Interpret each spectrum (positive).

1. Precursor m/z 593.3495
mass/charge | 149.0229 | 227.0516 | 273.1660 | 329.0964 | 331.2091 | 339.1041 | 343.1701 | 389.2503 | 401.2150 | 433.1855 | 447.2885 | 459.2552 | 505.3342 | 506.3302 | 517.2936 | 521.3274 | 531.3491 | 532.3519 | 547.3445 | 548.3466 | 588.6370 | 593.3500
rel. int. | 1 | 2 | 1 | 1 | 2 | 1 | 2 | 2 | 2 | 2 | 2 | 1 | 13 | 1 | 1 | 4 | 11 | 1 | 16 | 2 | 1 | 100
assignment | C8H5O3+ | - | C12H26NaO5+ | - | C15H32NaO6+ | - | - | C18H38NaO7+ | C18H34NaO8+ (loss of C9H20O4) | - | - | C21H40NaO9+ (loss of C6H14O3) | C24H50NaO9+ (loss of C3H4O3) | - | - | C24H50NaO10+ (loss of C3H4O2) | C26H52NaO9+ (loss of CH2O3) | - | C26H52NaO10+ (loss of CH2O2) | - | - | C27H54NaO12+ (precursor)
Call: C27H54NaO12+; most likely C27H54O12 as [M+Na]+. No structure assigned. Estimated probability 0.71. RT = 748 s

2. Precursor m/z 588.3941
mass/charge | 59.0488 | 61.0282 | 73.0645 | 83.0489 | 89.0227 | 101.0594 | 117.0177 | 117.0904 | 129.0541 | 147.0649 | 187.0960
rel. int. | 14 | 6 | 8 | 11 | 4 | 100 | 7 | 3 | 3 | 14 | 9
assignment | C3H7O+ | C2H5O2+ | C4H9O+ | C5H7O+ | - | C5H9O2+ | C4H5O4+ | - | - | C6H11O4+ | C9H15O4+
Call: C27H58NO12+; most likely C27H54O12 as [M+NH4]+. No structure assigned. Estimated probability 0.87. RT = 751 s

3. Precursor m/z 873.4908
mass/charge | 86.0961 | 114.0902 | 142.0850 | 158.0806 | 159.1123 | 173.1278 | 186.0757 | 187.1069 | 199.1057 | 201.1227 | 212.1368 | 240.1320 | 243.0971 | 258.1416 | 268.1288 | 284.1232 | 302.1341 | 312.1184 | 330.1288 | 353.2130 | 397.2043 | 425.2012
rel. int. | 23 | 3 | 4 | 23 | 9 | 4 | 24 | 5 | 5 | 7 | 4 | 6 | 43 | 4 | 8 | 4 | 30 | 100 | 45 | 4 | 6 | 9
assignment | C5H12N+ | - | - | C7H12NO3+ | C7H15N2O2+ | - | C8H12NO4+ | C8H15N2O3+ | - | C9H17N2O3+ | - | - | C10H15N2O5+ | - | C12H18N3O4+ | - | C12H20N3O6+ | C13H18N3O6+ | C13H20N3O7+ | - | C13H29N6O8+ | -
Call: Ion formula probably C39H69N8O14+. Estimated probability 0.56. RT = 753 s

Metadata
Source given for the study: environmental samples
Instrument: Q Exactive
Preparation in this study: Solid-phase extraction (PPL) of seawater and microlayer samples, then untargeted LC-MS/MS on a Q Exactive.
Extract: solid-phase extraction (PPL)
Setting: seaspray mesocosm
Material: filter
Title: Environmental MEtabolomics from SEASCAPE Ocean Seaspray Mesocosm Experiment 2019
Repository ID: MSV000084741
